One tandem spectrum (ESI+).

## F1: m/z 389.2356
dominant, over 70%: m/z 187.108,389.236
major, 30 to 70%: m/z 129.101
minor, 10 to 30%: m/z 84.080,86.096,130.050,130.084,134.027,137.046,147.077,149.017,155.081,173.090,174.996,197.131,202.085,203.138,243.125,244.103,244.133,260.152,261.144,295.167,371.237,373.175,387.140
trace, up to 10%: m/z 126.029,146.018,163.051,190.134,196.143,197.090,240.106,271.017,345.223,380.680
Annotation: By mass alone: 130.050 C5H8NO3+, 86.096 C5H12N+, 84.080 C5H10N+. Often a marker: 86.096 (leucine or isoleucine immonium), 84.080 (lysine or pipecolate immonium); isomers are possible. Retention time: 1.0 min.

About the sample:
Organism: Mus musculus
Mass spectrometer: maXis
This injection: genotype: wild type; method: reverse phase C18, ESI positive, maXis Impact HD; time: 11 months; extract: ethanol-water (9:1); strain: C57Bl/6; treatment: high-fat diet; material: feces; health: NASH, obesity, HCC; antibiotics: none
Data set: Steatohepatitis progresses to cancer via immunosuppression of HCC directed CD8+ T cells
